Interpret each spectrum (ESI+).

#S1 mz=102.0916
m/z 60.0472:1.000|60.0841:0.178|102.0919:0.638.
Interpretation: Best ion formula, uncertain: C5H12NO+. tR 304 s.

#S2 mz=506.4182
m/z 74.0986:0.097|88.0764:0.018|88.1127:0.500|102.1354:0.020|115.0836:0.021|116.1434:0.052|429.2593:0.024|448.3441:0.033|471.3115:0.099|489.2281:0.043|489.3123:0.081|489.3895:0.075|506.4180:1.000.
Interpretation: Candidate ion formulas, none certain: C31H56NO4+, score 0.72. Assuming C31H56NO4+: peaks explained: 489.3895 C31H53O4+, 448.3441 C27H46NO4+. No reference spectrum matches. tR 305 s.

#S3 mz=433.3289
m/z 57.0720:0.056|71.0877:0.106|85.1026:0.134|127.1470:0.076 C9H19+|141.1647:0.086 C10H21+|149.0232:0.351 C8H5O3+|167.0368:0.032|275.1649:0.081 C17H23O3+ loss of C10H22O|289.1819:0.080|293.1723:0.037 C17H25O4+ loss of C10H20|307.1983:0.031|416.2191:0.030|416.2599:0.034|433.3293:1.000 precursor.
Interpretation: Best ion formula, uncertain: C27H45O4+. The call may need more than this one scan. tR 307 s.

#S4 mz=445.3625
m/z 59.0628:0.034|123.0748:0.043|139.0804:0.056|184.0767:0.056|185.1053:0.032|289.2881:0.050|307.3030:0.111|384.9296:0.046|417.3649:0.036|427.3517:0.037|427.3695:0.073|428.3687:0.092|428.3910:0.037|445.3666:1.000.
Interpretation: Precursor loses H2O to 427.3517. No formula scored well. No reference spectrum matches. tR 307 s.

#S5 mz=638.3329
m/z 335.1767:0.039|453.1193:0.051 C21H27O7P2+ loss of C12H27N|509.1801:0.225|565.2430:0.176 C29H43O7P2+ loss of C4H11N|621.3077:1.000 C33H51O7P2+ loss of NH3|638.3301:0.282 precursor.
Interpretation: Best ion formula, uncertain: C33H54NO7P2+. tR 308 s.
Ranked candidates for C33H50O7P2 [M+NH4]+: CC(C)(C)c1ccc(OP2OCC3(CO2)COP(=O)(Oc2ccc(C(C)(C)C)cc2C(C)(C)C)OC3)c(C(C)(C)C)c1 39%; not listed 61%

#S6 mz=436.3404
m/z 57.0727:0.033|71.0858:0.040 C5H11+|85.1010:0.039 C6H13+|113.1279:0.042|149.0233:0.438 C8H5O3+|167.0320:0.104|279.1618:0.104|377.1314:0.075|391.2841:0.531 C24H39O4+ loss of C2H7N|406.2333:0.041|419.1663:0.074|419.2960:0.034|419.3154:0.211 C26H43O4+ loss of NH3|436.3378:1.000 precursor.
Interpretation: [M+NH4]+ of C26H42O4; probably Diisononyl phthalate, CC(C)CCCCCCOC(=O)c1ccccc1C(=O)OCCCCCCC(C)C or a near isomer. Class: Benzene and substituted derivatives. A better scan would help confirm this. tR 310 s.
Ranked candidates for C26H42O4 [M+NH4]+: Diisononyl phthalate, CC(C)CCCCCCOC(=O)c1ccccc1C(=O)OCCCCCCC(C)C 71%; Bis(3,5,5-trimethylhexyl) phthalate, CC(CCOC(=O)c1ccccc1C(=O)OCCC(C)CC(C)(C)C)CC(C)(C)C 6%; Dinonyl phthalate, CCCCCCCCCOC(=O)c1ccccc1C(=O)OCCCCCCCCC 3%; not listed 20%

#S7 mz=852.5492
m/z 575.5019:1.000 C37H67O4+|835.5315:0.181 C43H80O13P+ loss of NH3|852.5549:0.228 precursor.
Interpretation: Ion C43H83NO13P+, likely [M+NH4]+ of C43H79O13P; structure open. Class: Glycerophospholipids. A better scan would help confirm this. tR 315 s.

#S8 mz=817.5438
m/z 217.1575:0.155 C15H21O+|219.1737:0.695 C15H23O+|260.1628:0.059|346.1748:0.189 C18H24N3O4+|564.3411:0.741 C33H46N3O5+|632.3283:0.253 C36H46N3O7+ loss of C12H27N|688.3928:0.330 C40H54N3O7+ loss of C8H19N|744.4547:0.200 C44H62N3O7+ loss of C4H11N|782.5067:0.369 C48H68N3O6+ loss of H2O + NH3|817.5442:1.000 precursor.
Interpretation: Ion C48H73N4O7+, likely [M+NH4]+ of C48H69N3O7; structure open. Class: Benzene and substituted derivatives. tR 318 s.
Ranked candidates for C48H69N3O7 [M+NH4]+: CC(C)(C)c1cc(Cn2c(=O)n(Cc3cc(C(C)(C)C)c(O)c(C(C)(C)C)c3)c(=O)n(C(O)c3cc(C(C)(C)C)c(O)c(C(C)(C)C)c3)c2=O)cc(C(C)(C)C)c1O (in silico) 12%; CC(C)(C)c1cc(Cn2c(=O)n(Cc3cc(C(C)(C)C)c(O)c(C(C)(C)C)c3)c(=O)n(Cc3cc(C(C)(C)C)c(O)c(C(C)(C)CO)c3)c2=O)cc(C(C)(C)C)c1O (in silico) 4%; not listed 84%

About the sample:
Sample origin: Homo sapiens
Material: serum
Clinical group: fatty liver disease (NAFLD)
Method: positive mode QTOF
Time: 12 months
Treatment: subcutaneous leptin
Dataset: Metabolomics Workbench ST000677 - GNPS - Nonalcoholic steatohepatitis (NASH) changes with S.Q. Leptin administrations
